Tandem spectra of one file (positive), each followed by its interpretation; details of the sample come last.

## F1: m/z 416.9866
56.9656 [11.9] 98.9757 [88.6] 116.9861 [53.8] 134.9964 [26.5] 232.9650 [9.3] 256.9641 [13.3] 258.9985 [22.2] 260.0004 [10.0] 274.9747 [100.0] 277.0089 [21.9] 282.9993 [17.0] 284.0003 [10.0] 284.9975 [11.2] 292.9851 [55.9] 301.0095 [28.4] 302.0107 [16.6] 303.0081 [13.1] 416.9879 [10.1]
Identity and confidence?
Reads as calcium adduct ion (CaC15H9N2O10+). Collision energy 27.5.

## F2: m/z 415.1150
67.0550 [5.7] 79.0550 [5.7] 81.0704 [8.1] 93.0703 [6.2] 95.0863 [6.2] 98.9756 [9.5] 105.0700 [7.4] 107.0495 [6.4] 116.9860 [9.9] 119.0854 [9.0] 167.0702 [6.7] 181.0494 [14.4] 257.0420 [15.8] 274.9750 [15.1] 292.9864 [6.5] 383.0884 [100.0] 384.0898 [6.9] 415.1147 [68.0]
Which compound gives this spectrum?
Mass differences fit CH4O to 383.0884. Small ions: 119.0854 C9H11+, 107.0495 C7H7O+, 105.0700 C8H9+, 95.0863 C7H11+, 93.0703 C7H9+, 81.0704 C6H9+, 79.0550 C6H7+, 67.0550 C5H7+. No confident formula. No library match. Collision energy 27.5.

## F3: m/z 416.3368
67.0549 [26.0] [C5H7+] 69.0705 [12.7] [C5H9+] 79.0550 [15.8] [C6H7+] 81.0706 [30.8] [C6H9+] 82.0742 [9.3] 91.0542 [11.8] [C7H7+] 93.0704 [26.7] [C7H9+] 95.0861 [23.7] [C7H11+] 98.9846 [46.8] 107.0859 [14.8] [C8H11+] 109.1014 [13.0] [C8H13+] 119.0857 [100.0] [C9H11+] 120.0889 [73.2] 149.1323 [13.3] [C11H17+] 155.0105 [29.0] 262.2254 [34.7] 342.2103 [14.1] 349.1188 [9.6]
What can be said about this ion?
Ion formula probably C23H46NO5+. The call may need more than this one scan. Collision energy 27.5.

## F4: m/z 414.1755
93.0703 [6.1] [C7H9+] 98.9757 [6.4] 121.0649 [100.0] [C8H9O+] 138.0912 [26.0] 143.0186 [5.2] [C2H7O7+] 145.0342 [7.6] 155.0187 [9.1] [C3H7O7+] 157.0345 [5.7] [C3H9O7+] 169.0347 [4.9] [C4H9O7+] 173.0294 [8.2] [C3H9O8+] 185.0293 [10.6] [C4H9O8+] 197.0293 [8.7] [C5H9O8+] 203.0397 [5.4] [C4H11O9+] 221.0506 [8.2] 269.0500 [8.0] 287.0610 [17.7] 299.0608 [6.1] 317.0712 [47.1]
Identity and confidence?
Ion formula probably C19H28NO9+. Collision energy 27.5.

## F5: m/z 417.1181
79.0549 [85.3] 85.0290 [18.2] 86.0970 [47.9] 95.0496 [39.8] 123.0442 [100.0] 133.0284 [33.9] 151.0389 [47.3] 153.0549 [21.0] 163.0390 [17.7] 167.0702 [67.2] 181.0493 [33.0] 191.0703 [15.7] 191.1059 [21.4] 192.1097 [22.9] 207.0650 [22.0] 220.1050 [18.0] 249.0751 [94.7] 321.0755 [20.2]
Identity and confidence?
Tentative formulas, best first: C20H19F2N4O2S+ 0.80. Top candidate: [M+H]+ of C20H18F2N4O2S. Under C20H19F2N4O2S+: main product ions: 321.0755 C17H15F2O2S+, 191.0703 C9H13F2S+, 163.0390 C7H9F2S+, 153.0549 C6H11F2S+, 151.0389 C6H9F2S+, 133.0284 C8H5O2+, 123.0442 C7H7O2+, 86.0970 C5H12N+, 85.0290 C4H5O2+. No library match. Collision energy 27.5.

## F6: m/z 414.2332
55.0187 [7.3] [C3H3O+] 57.0343 [15.3] [C3H5O+] 61.0291 [13.5] [C2H5O2+] 69.0342 [33.5] [C4H5O+] 71.0498 [6.8] [C4H7O+] 73.0291 [68.9] [C3H5O2+] 81.0340 [6.6] [C5H5O+] 85.0289 [100.0] [C4H5O2+] 97.0288 [58.1] [C5H5O2+] 109.0287 [11.9] [C6H5O2+] 115.0393 [24.3] [C5H7O3+] 127.0390 [32.3] [C6H7O3+] 133.0495 [35.1] [C5H9O4+] 145.0493 [47.8] [C6H9O4+] 145.0857 [9.1] [C7H13O3+] 163.0600 [24.6] [C6H11O5+] 241.0703 [6.8] 259.0811 [7.6]
What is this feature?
[M+NH4]+ of C17H32O10; a weak lead is hexyl 6-O-pentopyranosylhexopyranoside, CCCCCCOC1OC(COC2OCC(O)C(O)C2O)C(O)C(O)C1O or something close to it. Class: Fatty Acyls. Collision energy 27.5.
Possible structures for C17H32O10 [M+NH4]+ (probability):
- hexyl 6-O-pentopyranosylhexopyranoside, CCCCCCOC1OC(COC2OCC(O)C(O)C2O)C(O)C(O)C1O, p=0.61
- 1-Hexanol arabinosylglucoside, CCCCCCOC1OC(COC2OC(CO)C(O)C2O)C(O)C(O)C1O, p=0.03
- something else, p=0.36

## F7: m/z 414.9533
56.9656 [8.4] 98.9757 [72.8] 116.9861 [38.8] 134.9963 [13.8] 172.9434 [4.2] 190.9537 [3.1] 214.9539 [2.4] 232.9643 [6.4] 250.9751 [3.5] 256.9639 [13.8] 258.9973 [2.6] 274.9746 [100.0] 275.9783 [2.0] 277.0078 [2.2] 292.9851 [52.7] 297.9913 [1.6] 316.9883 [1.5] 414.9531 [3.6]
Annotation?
Likely inorganic or metal-containing ion. Collision energy 27.5.

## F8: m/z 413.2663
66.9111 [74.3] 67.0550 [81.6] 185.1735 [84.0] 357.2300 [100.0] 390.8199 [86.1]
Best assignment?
Ion formula probably C24H38NaO4+. Much of the strong signal is not assigned to this ion. Collision energy 27.5.

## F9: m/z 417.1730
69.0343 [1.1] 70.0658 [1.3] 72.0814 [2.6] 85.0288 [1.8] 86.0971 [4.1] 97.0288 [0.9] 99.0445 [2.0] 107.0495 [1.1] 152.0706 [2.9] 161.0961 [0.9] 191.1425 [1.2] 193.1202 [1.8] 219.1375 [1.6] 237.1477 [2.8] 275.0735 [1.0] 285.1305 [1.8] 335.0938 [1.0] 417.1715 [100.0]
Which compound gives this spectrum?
Mass differences fit C5H8O4 to 285.1305. Small ions: 152.0706 C8H10NO2+, 107.0495 C7H7O+, 99.0445 C5H7O2+, 97.0288 C5H5O2+, 86.0971 C5H12N+, 85.0288 C4H5O2+, 72.0814 C4H10N+, 70.0658 C4H8N+, 69.0343 C4H5O+. Possible markers: 86.0971 (leucine or isoleucine immonium), 70.0658 (proline immonium). No confident formula. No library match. Collision energy 27.5.

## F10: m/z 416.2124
55.0550 [23.9] [C4H7+] 57.0342 [10.0] [C3H5O+] 57.0707 [35.2] [C4H9+] 69.0342 [24.0] [C4H5O+] 70.0658 [9.3] 72.0815 [15.8] 73.0291 [24.9] [C3H5O2+] 85.0290 [43.4] [C4H5O2+] 86.0970 [15.8] 87.0810 [72.8] [C5H11O+] 97.0288 [34.9] [C5H5O2+] 105.0913 [100.0] [C5H13O2+] 109.0288 [7.3] [C6H5O2+] 115.0393 [11.9] [C5H7O3+] 127.0388 [15.7] [C6H7O3+] 133.0497 [13.6] [C5H9O4+] 145.0495 [19.2] [C6H9O4+] 163.0599 [8.4] [C6H11O5+]
Which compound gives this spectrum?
Likely formula C16H30O11 ([M+NH4]+, ion C16H34NO11+). Collision energy 27.5.

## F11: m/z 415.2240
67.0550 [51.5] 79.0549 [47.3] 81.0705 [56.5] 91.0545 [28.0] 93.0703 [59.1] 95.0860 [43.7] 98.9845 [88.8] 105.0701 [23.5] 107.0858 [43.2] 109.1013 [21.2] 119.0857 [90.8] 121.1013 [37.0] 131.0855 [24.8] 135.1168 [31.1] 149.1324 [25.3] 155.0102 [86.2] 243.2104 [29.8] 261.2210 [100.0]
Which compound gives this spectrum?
Tentative formulas, best first: C21H36O6P+ 0.66; C26H32NaO3+ 0.10. Under C21H36O6P+: main product ions: 261.2210 C18H29O+, 243.2104 C18H27+, 155.0102 C3H8O5P+, 149.1324 C11H17+, 135.1168 C10H15+, 131.0855 C10H11+, 121.1013 C9H13+, 119.0857 C9H11+, 109.1013 C8H13+, 107.0858 C8H11+, 105.0701 C8H9+, 98.9845 H4O4P+, 95.0860 C7H11+, 93.0703 C7H9+, 91.0545 C7H7+, 81.0705 C6H9+, 79.0549 C6H7+, 67.0550 C5H7+. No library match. Collision energy 27.5.

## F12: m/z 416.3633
60.0564 [47.2] 67.0549 [4.7] [C5H7+] 69.0706 [15.9] [C5H9+] 72.0562 [2.4] 79.0547 [4.4] [C6H7+] 81.0705 [5.5] [C6H9+] 84.0814 [5.1] [C5H10N+] 91.0546 [9.5] [C7H7+] 93.0703 [17.9] [C7H9+] 95.0496 [2.3] [C6H7O+] 95.0860 [8.5] [C7H11+] 105.0702 [2.8] [C8H9+] 107.0857 [12.5] [C8H11+] 119.0857 [18.2] [C9H11+] 120.0888 [9.3] 128.1182 [17.6] [C6H14N3+] 196.1805 [12.3] [C11H22N3+] 416.3629 [100.0] [C26H46N3O+ precursor]
What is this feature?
Likely formula C26H45N3O ([M+H]+, ion C26H46N3O+). Class: Prenol lipids. Collision energy 27.5.

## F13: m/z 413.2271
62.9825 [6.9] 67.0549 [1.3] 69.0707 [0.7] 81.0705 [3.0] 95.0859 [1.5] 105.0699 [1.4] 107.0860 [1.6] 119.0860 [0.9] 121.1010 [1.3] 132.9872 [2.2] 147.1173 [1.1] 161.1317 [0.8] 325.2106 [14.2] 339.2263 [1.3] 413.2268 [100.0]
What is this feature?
Small ions: 147.1173 C11H15+, 121.1010 C9H13+, 119.0860 C9H11+, 107.0860 C8H11+, 105.0699 C8H9+, 95.0859 C7H11+, 81.0705 C6H9+, 67.0549 C5H7+. No confident formula. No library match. Collision energy 27.5.

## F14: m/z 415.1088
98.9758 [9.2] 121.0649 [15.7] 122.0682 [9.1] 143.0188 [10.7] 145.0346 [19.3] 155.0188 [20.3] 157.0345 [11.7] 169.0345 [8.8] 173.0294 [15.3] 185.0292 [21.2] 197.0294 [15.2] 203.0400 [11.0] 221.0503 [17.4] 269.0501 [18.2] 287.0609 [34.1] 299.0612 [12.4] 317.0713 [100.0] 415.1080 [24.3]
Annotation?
Mass differences fit C6H10O4 to 269.0501. Small ions: 121.0649 C8H9O+. No confident formula. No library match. Collision energy 27.5.

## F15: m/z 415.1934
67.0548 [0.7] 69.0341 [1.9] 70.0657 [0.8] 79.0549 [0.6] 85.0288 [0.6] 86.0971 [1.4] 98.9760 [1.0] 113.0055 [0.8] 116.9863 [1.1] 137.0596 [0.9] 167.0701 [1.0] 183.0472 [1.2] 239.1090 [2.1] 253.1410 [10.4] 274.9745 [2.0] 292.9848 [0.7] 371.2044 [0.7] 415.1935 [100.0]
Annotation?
Mass differences fit C6H10O5 to 253.1410. Small ions: 86.0971 C5H12N+, 85.0288 C4H5O2+, 79.0549 C6H7+, 70.0657 C4H8N+, 69.0341 C4H5O+, 67.0548 C5H7+. No confident formula. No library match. Collision energy 27.5.

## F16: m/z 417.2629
67.0549 [10.0] [C5H7+] 68.0263 [7.0] 79.0548 [5.9] [C6H7+] 81.0705 [12.7] [C6H9+] 83.0497 [15.9] [C5H7O+] 93.0703 [6.3] [C7H9+] 95.0859 [8.9] [C7H11+] 105.0702 [3.4] 107.0858 [5.8] [C8H11+] 109.1014 [5.4] [C8H13+] 111.0442 [100.0] [C6H7O2+] 121.1015 [4.1] [C9H13+] 125.0231 [4.6] [C6H5O3+] 135.1165 [3.5] 141.0544 [9.9] [C7H9O3+] 157.0493 [43.8] [C7H9O4+] 277.2159 [3.4] 417.2619 [11.7] [C25H37O5+ precursor]
What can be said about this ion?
Likely formula C25H36O5 ([M+H]+, ion C25H37O5+). Collision energy 27.5.
Possible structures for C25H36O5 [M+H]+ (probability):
- CCC=CCC=CCC=CCCCCCCCC(=O)OCc1cc(=O)c(OC)co1 (in silico), p=0.12
- something else, p=0.88

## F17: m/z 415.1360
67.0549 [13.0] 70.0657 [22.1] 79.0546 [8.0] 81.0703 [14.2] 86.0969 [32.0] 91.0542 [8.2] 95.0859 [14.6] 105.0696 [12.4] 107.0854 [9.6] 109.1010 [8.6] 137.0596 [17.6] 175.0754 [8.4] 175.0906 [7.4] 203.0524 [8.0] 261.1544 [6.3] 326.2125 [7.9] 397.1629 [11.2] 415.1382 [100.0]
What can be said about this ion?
Small ions: 109.1010 C8H13+, 107.0854 C8H11+, 105.0696 C8H9+, 95.0859 C7H11+, 91.0542 C7H7+, 86.0969 C5H12N+, 81.0703 C6H9+, 79.0546 C6H7+, 70.0657 C4H8N+, 67.0549 C5H7+. Possible markers: 91.0542 (benzyl or tropylium), 86.0969 (leucine or isoleucine immonium), 70.0657 (proline immonium). Tentative formulas, best first: C18H27N2O5S2+ 0.10. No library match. Collision energy 27.5.

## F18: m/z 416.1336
103.0546 [9.2] [C8H7+] 117.0700 [8.8] [C9H9+] 122.0605 [10.1] [C7H8NO+] 125.0599 [12.8] [C7H9O2+] 129.0698 [10.5] [C10H9+] 132.0445 [11.3] [C8H6NO+] 141.0546 [25.9] [C7H9O3+] 145.0646 [25.3] [C10H9O+] 157.0648 [14.2] [C11H9O+] 159.0806 [8.8] [C11H11O+] 169.0495 [36.0] [C8H9O4+] 181.0494 [33.5] [C9H9O4+] 185.0596 [8.3] [C12H9O2+] 207.0648 [8.5] [C11H11O4+] 221.0802 [12.5] [C12H13O4+ loss of C9H9NO4] 251.0538 [11.7] 267.0855 [8.6] [C13H15O6+ loss of C8H7NO2] 416.1340 [100.0] [C21H22NO8+ precursor]
What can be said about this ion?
Ion formula probably C21H22NO8+. Collision energy 27.5.

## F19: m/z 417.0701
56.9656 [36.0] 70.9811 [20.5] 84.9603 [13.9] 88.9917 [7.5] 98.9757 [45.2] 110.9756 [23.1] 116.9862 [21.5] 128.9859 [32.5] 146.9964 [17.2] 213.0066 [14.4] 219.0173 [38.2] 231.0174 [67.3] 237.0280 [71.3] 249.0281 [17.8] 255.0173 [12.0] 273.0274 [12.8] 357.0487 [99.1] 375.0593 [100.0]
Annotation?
Mass differences fit C2H2O to 375.0593, C2H4O2 to 357.0487, C6H10O5 to 255.0173. No confident formula. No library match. Collision energy 27.5.

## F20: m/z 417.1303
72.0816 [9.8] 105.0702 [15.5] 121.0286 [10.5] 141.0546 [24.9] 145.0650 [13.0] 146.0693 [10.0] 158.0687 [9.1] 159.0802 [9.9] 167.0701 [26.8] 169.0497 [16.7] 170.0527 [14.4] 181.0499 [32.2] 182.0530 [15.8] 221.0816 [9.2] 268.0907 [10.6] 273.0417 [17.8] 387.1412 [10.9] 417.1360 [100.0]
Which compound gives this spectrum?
Small ions: 141.0546 C7H9O3+, 105.0702 C8H9+, 72.0816 C4H10N+. Tentative formulas, best first: C20H21N2O8+ 0.12. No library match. Collision energy 27.5.

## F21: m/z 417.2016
58.0659 [3.3] 84.0813 [100.0] [C5H10N+] 85.0846 [1.8] 123.0442 [5.0] [C7H7O2+] 127.1230 [42.3] [C7H15N2+] 147.0439 [1.8] 151.0388 [2.5] 163.0753 [1.6] 191.0699 [5.5] [C11H11O3+] 193.0855 [1.4] 222.1121 [1.8] 417.2060 [3.0] [C22H29N2O6+ precursor]
Best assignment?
Ion formula probably C22H29N2O6+. Collision energy 27.5.

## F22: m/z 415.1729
93.0705 [21.8] [C7H9+] 95.0497 [27.6] [C6H7O+] 98.9760 [54.0] 107.0862 [21.8] [C8H11+] 116.9864 [48.3] 119.0857 [34.5] [C9H11+] 131.0860 [20.7] [C10H11+] 145.1007 [31.0] [C11H13+] 167.0704 [47.1] [C9H11O3+] 181.0500 [72.4] [C9H9O4+] 182.1535 [24.1] 195.0658 [37.9] [C10H11O4+] 221.2817 [23.0] 253.1160 [28.7] 253.1403 [100.0] [C12H22NaO4+ loss of C9H6O3] 271.1228 [36.8] 274.9763 [41.4] 329.8581 [23.0]
What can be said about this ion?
Ion formula probably C21H28NaO7+. Collision energy 27.5.

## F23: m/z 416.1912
69.0706 [19.0] [C5H9+] 85.0289 [19.5] [C4H5O2+] 105.0702 [19.5] [C8H9+] 123.0442 [82.3] [C7H7O2+] 131.0491 [40.5] [C9H7O+] 132.0570 [48.1] [C9H8O+•] 135.0439 [50.4] [C8H7O2+] 153.0545 [100.0] [C8H9O3+] 161.0596 [48.4] [C10H9O2+] 163.0389 [26.5] [C9H7O3+] 167.0700 [33.2] [C9H11O3+] 169.0493 [65.7] [C8H9O4+] 181.0493 [87.9] [C9H9O4+] 191.1064 [57.8] [C12H15O2+] 192.0780 [31.1] [C11H12O3+•] 219.1014 [48.0] [C13H15O3+ loss of C6H15NO6] 237.1120 [24.4] [C13H17O4+ loss of C6H13NO5] 367.0804 [65.8]
What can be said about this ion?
Ion formula probably C19H30NO9+. Collision energy 27.5.
Possible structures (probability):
- CC(C)=CCc1c(OC2OC(CO)C(O)C(O)C2O)ccc(O)c1CC(=O)O as [M+NH4]+, p=0.08
- CCN(CC)CC1=C2C(=O)OC3C(O)C(O)C(CO)OC3C2C(O)C(OC)=C1O as [M+H]+, p=0.03
- something else, p=0.89

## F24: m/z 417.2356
123.0527 [3.5] 124.0371 [2.0] 151.0475 [12.7] [C5H8N2NaO2+] 152.0315 [7.5] [C5H7NNaO3+] 169.0583 [6.8] [C5H10N2NaO3+] 223.0696 [2.3] 270.1813 [1.3] 347.1574 [1.2] 382.1983 [5.4] 399.2248 [100.0] [C21H32N2NaO4+ loss of H2O] 400.2281 [6.8] 417.2352 [59.8] [C21H34N2NaO5+ precursor]
What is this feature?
Ion formula probably C21H34N2NaO5+. Collision energy 27.5.

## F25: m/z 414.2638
70.0659 [60.3] [C4H8N+] 79.0549 [11.8] [C6H7+] 93.0704 [11.7] [C7H9+] 100.0761 [13.1] [C5H10NO+] 105.0704 [17.1] [C8H9+] 107.0853 [15.4] [C8H11+] 119.0856 [26.1] [C9H11+] 128.0706 [26.5] [C6H10NO2+] 131.0854 [13.5] [C10H11+] 133.1007 [10.7] [C10H13+] 143.0856 [12.3] [C11H11+] 145.1010 [12.9] [C11H13+] 157.1011 [19.8] [C12H13+] 168.1020 [46.3] [C9H14NO2+] 171.1170 [10.3] [C13H15+] 194.1170 [11.2] [C11H16NO2+] 221.1537 [25.7] [C14H21O2+ loss of C11H15NO2] 414.2636 [100.0] [C25H36NO4+ precursor]
Annotation?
Likely formula C25H35NO4 ([M+H]+, ion C25H36NO4+). Collision energy 27.5.

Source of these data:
Organism listed for the study: Clematis chinensis
MS platform: Q Exactive
Project: Reference metabolome of Clematis chinensis, several tissues, redundant spectra removed
